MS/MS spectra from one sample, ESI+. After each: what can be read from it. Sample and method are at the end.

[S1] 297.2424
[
67.0544; I=9 "C5H7+"
69.0714; I=6 "C5H9+"
79.0558; I=6 "C6H7+"
81.0715; I=18 "C6H9+"
83.0864; I=11 "C6H11+"
91.0550; I=5 "C7H7+"
93.0687; I=10 "C7H9+"
95.0846; I=38 "C7H11+"
105.0320; I=7 "C7H5O+"
105.0698; I=5 "C8H9+"
107.0847; I=19 "C8H11+"
109.1003; I=24 "C8H13+"
121.1011; I=11 "C9H13+"
123.1170; I=8 "C9H15+"
135.1167; I=16 "C10H15+"
136.1218; I=5
137.1326; I=6 "C10H17+"
141.1307; I=5
145.0988; I=6
149.1311; I=5 "C11H17+"
153.1277; I=29 "C10H17O+"
169.1589; I=31 "C11H21O+"
179.0024; I=7
183.1372; I=100 "C11H19O2+"
184.1418; I=12
197.0125; I=11
215.0222; I=16
251.2367; I=17 "C17H31O+ (CH2O2 lost)"
]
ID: Ion formula C18H33O3+; adduct and structure open. This scan alone may not settle the call. (p = 0.97). RT = 7.1 min

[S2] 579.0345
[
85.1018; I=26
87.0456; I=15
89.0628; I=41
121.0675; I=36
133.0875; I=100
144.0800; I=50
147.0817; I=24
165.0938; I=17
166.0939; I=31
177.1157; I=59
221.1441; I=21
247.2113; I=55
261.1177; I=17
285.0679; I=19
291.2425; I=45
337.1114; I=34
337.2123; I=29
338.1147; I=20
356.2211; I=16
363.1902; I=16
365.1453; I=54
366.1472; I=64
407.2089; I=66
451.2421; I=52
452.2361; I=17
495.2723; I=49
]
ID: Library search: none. Formula: undetermined. Small ions: 87.0456 C4H7O2+, 85.1018 C6H13+. RT = 6.9 min

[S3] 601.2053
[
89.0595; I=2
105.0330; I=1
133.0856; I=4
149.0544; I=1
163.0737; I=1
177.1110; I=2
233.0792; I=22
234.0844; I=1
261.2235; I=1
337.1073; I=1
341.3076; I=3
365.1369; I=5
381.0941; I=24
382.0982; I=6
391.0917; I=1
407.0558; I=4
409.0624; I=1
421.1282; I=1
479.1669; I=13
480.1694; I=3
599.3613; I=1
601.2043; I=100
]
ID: Ion formula probably C25H38NaO15+. The call may need more than this one scan. RT = 7.2 min

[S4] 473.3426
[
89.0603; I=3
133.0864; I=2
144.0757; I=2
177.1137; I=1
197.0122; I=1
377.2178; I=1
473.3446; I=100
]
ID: Ion C24H50NaO7+, likely [M+Na]+ of C24H50O7; structure open. (p = 0.81). RT = 7.4 min.
Chance of each structure for C24H50O7 [M+Na]+: 0.46 Hexaethylene glycol monododecyl ether, CCCCCCCCCCCCOCCOCCOCCOCCOCCOCCO | 0.54 other

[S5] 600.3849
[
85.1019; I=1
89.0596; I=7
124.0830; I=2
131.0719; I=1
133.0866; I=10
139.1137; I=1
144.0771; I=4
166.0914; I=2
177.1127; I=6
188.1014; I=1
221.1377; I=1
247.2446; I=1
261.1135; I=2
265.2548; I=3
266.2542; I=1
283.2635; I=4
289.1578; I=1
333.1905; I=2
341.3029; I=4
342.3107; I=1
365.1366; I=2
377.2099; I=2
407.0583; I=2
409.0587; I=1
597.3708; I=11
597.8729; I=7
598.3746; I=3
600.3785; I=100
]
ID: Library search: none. Formula: undetermined. Small ions: 139.1137 C9H15O+, 89.0596 C4H9O2+, 85.1019 C6H13+. RT = 7.2 min

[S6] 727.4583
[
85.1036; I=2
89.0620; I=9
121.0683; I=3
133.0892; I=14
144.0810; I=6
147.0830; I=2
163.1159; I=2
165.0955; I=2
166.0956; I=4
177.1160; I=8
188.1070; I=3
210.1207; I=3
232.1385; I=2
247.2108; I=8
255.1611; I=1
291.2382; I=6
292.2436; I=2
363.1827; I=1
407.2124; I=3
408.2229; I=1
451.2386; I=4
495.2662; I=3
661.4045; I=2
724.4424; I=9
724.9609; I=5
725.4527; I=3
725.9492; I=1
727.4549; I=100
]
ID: Ion formula probably C37H68NaO12+. Another ion of the same compound would help confirm this. RT = 7.0 min

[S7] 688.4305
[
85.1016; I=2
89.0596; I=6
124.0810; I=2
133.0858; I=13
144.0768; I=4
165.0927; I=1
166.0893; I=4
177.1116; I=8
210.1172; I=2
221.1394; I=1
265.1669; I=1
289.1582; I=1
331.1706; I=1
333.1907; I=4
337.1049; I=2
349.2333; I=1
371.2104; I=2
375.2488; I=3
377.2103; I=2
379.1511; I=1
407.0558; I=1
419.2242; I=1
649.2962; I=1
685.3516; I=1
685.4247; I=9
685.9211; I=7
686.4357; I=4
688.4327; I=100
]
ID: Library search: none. Formula: undetermined. Small ions: 89.0596 C4H9O2+, 85.1016 C6H13+. RT = 7.1 min

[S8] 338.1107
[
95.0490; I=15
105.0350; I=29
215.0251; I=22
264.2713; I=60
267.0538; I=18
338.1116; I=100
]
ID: Ion formula probably C18H18NaO5+. What was isolated is the M+1 isotope of that ion. RT = 7.1 min

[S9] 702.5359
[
85.1007; I=24 "C6H13+"
89.0602; I=49 "C4H9O2+"
113.1310; I=12 "C8H17+"
127.1477; I=11 "C9H19+"
133.0852; I=100 "C6H13O3+"
134.0911; I=13
175.0949; I=14 "C8H15O4+"
177.1135; I=60 "C8H17O4+"
178.1170; I=13
183.2090; I=12 "C13H27+"
184.0732; I=17
221.1364; I=17 "C10H21O5+"
227.2372; I=13 "C15H31O+"
285.0621; I=10
315.2869; I=12 "C19H39O3+"
337.1017; I=13
365.1364; I=64
407.0551; I=62
408.0556; I=21
409.0526; I=21
503.3062; I=10 "C22H47O12+"
591.3842; I=10
685.4990; I=25
686.5100; I=15 "C34H72NO12+ (CH4 lost)"
699.4337; I=15
700.4439; I=14
702.5356; I=44 "precursor"
]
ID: Ion formula probably C35H76NO12+. (p = 0.63). RT = 7.3 min.
Chance of each structure for C35H72O12 [M+NH4]+: 0.34 CCCCCCCCCCCCCOCCOCCOCCOCCOCCOCCOCCOCCOCCOCCOCCO | 0.04 CC(C)CCCCCCCCCCOCCOCCOCCOCCOCCOCCOCCOCCOCCOCCOCCO | 0.62 other

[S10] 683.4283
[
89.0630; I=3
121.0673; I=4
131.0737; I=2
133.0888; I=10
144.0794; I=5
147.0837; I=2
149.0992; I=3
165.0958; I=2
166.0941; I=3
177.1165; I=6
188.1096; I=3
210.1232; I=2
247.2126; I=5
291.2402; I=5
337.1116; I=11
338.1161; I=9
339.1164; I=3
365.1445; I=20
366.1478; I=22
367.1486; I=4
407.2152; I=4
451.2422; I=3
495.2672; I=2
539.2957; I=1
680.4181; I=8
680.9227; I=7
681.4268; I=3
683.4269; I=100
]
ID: Ion formula probably C35H64NaO11+. This scan alone may not settle the call. RT = 7.0 min

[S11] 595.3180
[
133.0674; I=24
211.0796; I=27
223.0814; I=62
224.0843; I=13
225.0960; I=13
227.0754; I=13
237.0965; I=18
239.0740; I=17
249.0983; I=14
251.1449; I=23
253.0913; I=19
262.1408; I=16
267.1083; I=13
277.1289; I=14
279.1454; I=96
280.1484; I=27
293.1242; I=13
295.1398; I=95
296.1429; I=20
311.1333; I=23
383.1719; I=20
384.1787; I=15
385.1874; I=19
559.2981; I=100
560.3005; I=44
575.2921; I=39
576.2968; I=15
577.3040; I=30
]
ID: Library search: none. Ranked ion formulas (unconfirmed): C29H47N4O7S+ (score 0.12, explains 100%); C27H52N2O8PS+ (score 0.08, explains 100%). Losses from the precursor: H2O to 577.3040, 2 H2O to 559.2981. RT = 6.7 min

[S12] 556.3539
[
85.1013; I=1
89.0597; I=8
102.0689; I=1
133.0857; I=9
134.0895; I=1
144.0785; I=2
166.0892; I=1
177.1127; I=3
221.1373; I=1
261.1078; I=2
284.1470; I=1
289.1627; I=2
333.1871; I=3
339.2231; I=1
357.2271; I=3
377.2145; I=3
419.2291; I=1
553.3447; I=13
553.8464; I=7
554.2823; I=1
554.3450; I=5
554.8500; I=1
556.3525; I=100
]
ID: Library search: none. Formula: undetermined. Small ions: 89.0597 C4H9O2+, 85.1013 C6H13+. RT = 7.2 min

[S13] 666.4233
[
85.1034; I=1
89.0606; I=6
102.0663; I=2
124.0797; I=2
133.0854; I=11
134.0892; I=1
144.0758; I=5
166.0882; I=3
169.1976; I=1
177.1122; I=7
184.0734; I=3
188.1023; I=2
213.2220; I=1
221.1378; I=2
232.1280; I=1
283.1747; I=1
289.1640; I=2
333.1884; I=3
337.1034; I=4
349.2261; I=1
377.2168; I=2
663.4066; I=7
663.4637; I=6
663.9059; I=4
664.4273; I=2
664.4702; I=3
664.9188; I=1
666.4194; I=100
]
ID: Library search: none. Formula: undetermined. Small ions: 89.0606 C4H9O2+. RT = 7.1 min

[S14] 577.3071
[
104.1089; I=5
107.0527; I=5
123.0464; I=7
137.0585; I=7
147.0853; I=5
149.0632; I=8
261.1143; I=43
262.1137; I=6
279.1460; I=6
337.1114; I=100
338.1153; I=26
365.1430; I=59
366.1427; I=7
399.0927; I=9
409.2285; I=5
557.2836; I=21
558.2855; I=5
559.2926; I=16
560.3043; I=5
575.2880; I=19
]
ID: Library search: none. Formula: undetermined. Losses from the precursor: H2O to 559.2926. Small ions: 104.1089 C5H14NO+. RT = 6.5 min

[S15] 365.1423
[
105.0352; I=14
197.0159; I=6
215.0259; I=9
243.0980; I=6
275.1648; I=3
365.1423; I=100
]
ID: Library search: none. Ranked ion formulas (unconfirmed): C20H21N4OS+ (score 0.21, explains 100%). RT = 7.0 min

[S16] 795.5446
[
133.0865; I=1 "C6H13O3+"
337.1049; I=1
795.5439; I=100 "precursor"
]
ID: Ion C39H80NaO14+, likely [M+Na]+ of C39H80O14; structure open. Another ion of the same compound would help confirm this. (p = 0.81). RT = 7.3 min

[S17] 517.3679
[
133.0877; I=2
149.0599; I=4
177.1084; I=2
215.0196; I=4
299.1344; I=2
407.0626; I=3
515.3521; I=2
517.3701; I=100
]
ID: Ion formula probably C26H54NaO8+. This scan alone may not settle the call. RT = 7.4 min

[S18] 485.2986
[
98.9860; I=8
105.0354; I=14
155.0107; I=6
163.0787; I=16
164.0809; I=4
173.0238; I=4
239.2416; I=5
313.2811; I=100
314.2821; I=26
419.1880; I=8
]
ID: Ion formula C24H47NaO6P+; adduct and structure open. Another ion of the same compound would help confirm this. RT = 6.7 min

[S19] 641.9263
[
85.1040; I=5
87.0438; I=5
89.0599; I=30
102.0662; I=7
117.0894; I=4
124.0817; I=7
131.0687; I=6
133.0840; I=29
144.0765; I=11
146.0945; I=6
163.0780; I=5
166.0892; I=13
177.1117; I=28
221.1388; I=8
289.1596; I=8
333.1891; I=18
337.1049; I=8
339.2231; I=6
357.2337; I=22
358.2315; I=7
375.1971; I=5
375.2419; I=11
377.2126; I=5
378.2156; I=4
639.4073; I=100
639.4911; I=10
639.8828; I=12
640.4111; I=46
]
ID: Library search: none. Formula: undetermined. Small ions: 89.0599 C4H9O2+, 87.0438 C4H7O2+. RT = 7.2 min

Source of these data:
Sample origin: Homo sapiens
Mass spectrometer: maXis
Study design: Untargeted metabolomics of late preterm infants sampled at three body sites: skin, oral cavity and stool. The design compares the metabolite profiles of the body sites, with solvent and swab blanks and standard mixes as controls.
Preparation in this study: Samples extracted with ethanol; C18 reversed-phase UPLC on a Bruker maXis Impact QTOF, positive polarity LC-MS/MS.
Sample: clinical group: healthy late preterm infant; method: C18 RP-UPLC maXis Impact positive mode; material: feces
Keywords: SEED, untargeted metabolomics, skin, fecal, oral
